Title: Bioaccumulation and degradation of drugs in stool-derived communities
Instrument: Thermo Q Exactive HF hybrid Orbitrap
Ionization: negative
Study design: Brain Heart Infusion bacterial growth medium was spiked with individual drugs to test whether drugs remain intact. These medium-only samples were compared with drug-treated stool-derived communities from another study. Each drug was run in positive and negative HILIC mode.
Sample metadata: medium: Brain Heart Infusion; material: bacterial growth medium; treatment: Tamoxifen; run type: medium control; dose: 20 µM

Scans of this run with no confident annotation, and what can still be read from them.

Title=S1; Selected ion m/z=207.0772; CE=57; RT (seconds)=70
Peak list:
72.008 , 93 = C2H2NO2-
79.956 , 87
80.964 , 801
104.937 , 57
147.044 , 333 = C9H7O2- (*C(Cc1ccccc1)C(=O)O)
162.925 , 131
164.071 , 999 = C9H10NO2- (loss of HNCO)
Result: Likely N-carbamoylphenylalanine, NC(=O)NC(Cc1ccccc1)C(=O)O (C10H12N2O3, [M-H]-). Estimated probability 0.75.
Candidates for C10H12N2O3 [M-H]-, with the chance of each: N-carbamoylphenylalanine, NC(=O)NC(Cc1ccccc1)C(=O)O 75% | not listed 25%

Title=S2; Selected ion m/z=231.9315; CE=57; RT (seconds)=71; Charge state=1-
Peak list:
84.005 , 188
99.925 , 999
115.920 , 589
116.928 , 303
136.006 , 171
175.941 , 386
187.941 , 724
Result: Likely inorganic or metal-containing ion. Estimated probability 0.80.

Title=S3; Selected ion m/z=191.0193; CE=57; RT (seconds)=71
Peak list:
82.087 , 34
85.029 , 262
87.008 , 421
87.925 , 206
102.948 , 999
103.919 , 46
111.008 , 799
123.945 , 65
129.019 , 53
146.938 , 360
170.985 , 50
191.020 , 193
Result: Likely Citric acid, O=C(O)CC(O)(CC(=O)O)C(=O)O (C6H8O7, [M-H]-). The spectrum may be mixed.

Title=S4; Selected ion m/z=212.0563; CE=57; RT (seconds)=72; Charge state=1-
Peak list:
63.961 , 296
64.969 , 357
73.957 , 157
74.102 , 141
93.119 , 157
107.037 , 185
108.045 , 852 = C6H6NO-
118.058 , 192
125.966 , 167
141.002 , 183
143.893 , 157
152.035 , 999 = C7H6NO3- (loss of C2H4O2)
182.045 , 212 = C8H8NO4- (loss of CH2O)
212.055 , 965 = precursor
Result: Best ion formula, uncertain: C9H10NO5-. The call may need more than this one scan. Estimated probability 0.82.

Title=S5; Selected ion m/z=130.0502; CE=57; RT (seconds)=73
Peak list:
59.063 , 73
88.040 , 999 = C3H6NO2- (loss of C2H2O)
95.896 , 72
Result: Ion C5H8NO3-, likely [M-H]- of C5H9NO3; structure open. Estimated probability 0.81. The spectrum may be mixed.
Candidates for C5H9NO3 [M-H]-, with the chance of each: N-acetylalanine, CC(=O)NC(C)C(=O)O 41% | 2-(1-hydroxyethenylamino)propanoic acid, C=C(O)NC(C)C(=O)O 19% | N-Acetyl-beta-alanine, CC(=O)NCCC(=O)O 11% | not listed 29%

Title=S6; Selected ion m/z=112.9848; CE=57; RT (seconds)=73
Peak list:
68.995 , 999 = CF3- (loss of CO2)
112.985 , 39 = precursor
Result: Likely Trifluoroacetic acid, O=C(O)C(F)(F)F (C2HF3O2, [M-H]-). Likely class: Carboxylic acids and derivatives. This scan alone may not settle the call. Estimated probability 0.78.
Candidates for C2HF3O2 [M-H]-, with the chance of each: Trifluoroacetic acid, O=C(O)C(F)(F)F 78% | not listed 22%

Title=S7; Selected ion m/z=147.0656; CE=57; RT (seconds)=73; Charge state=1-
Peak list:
68.995 , 171
71.049 , 158 = C4H7O- (loss of C2H4O3)
84.010 , 139
85.029 , 781 = C4H5O2- (loss of C2H6O2)
87.924 , 251
101.023 , 248 = C4H5O3- (loss of C2H6O)
102.948 , 393
103.039 , 252 = C4H7O3- (loss of C2H4O)
147.066 , 999 = precursor
Result: Best ion formula, uncertain: C6H11O4-. Estimated probability 0.88.

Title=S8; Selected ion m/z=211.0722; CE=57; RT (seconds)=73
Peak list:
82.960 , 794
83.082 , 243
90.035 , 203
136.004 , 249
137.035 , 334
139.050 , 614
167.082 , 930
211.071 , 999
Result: Neutral losses: CO2 to 167.082. No confident formula. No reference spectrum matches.

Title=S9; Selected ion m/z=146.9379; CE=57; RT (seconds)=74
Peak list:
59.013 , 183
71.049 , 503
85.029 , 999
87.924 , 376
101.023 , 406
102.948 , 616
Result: Neutral losses: CO2 to 102.948. No confident formula. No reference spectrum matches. The spectrum may be mixed.

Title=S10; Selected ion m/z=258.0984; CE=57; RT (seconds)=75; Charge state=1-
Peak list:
96.079 , 90
104.937 , 109
128.071 , 293 = C6H10NO2-
214.108 , 999 = C10H16NO4- (loss of CO2)
214.128 , 172
219.845 , 154
221.841 , 127
258.097 , 629 = precursor
Result: Best ion formula, uncertain: C11H16NO6-. This scan alone may not settle the call. Estimated probability 0.70.

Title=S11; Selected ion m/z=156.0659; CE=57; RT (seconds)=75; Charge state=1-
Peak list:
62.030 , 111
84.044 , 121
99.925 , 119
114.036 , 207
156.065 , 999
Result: Best ion formula, uncertain: C7H10NO3-. This scan alone may not settle the call.

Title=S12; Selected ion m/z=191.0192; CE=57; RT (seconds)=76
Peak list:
57.034 , 91 = C3H5O-
58.958 , 58
75.881 , 40
85.029 , 249 = C4H5O2-
87.008 , 513 = C3H3O3-
87.924 , 194
102.948 , 974
111.008 , 999 = C5H3O3- (loss of CH4O4)
123.946 , 95
129.018 , 114 = C5H5O4- (loss of CH2O3)
146.938 , 250
147.826 , 40
191.019 , 204 = precursor
Result: Likely Citric acid, O=C(O)CC(O)(CC(=O)O)C(=O)O (C6H8O7, [M-H]-). Likely class: Carboxylic acids and derivatives. Estimated probability 0.88. The spectrum may be mixed.
Candidates for C6H8O7 [M-H]-, with the chance of each: Citric acid, O=C(O)CC(O)(CC(=O)O)C(=O)O 88% | not listed 12%

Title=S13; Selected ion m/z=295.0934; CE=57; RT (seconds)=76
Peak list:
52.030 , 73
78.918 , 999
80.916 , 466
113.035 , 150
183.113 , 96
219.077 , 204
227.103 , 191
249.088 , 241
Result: Best ion formula, uncertain: C13H15N2O6-.

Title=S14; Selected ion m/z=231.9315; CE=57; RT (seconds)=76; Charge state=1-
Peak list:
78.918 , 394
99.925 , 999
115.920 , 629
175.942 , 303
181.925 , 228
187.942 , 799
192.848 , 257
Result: Likely inorganic or metal-containing ion. Estimated probability 0.80.

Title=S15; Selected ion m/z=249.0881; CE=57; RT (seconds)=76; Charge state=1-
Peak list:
72.008 , 58 = C2H2NO2-
78.918 , 483
80.915 , 51
99.019 , 152 = C3H3N2O2-
111.019 , 88 = C4H3N2O2-
113.035 , 434 = C4H5N2O2-
119.050 , 198 = C8H7O-
192.188 , 52
219.077 , 999 = C11H11N2O3- (loss of CH2O)
249.089 , 75 = precursor
Result: Likely Cyclo-(D-seryl-tyrosyl), O=C1NC(Cc2ccc(O)cc2)C(=O)NC1CO or a close isomer (C12H14N2O4, [M-H]-). Likely class: Carboxylic acids and derivatives. Estimated probability 0.75.
Candidates for C12H14N2O4 [M-H]-, with the chance of each: Cyclo-(D-seryl-tyrosyl), O=C1NC(Cc2ccc(O)cc2)C(=O)NC1CO 75% | not listed 25%
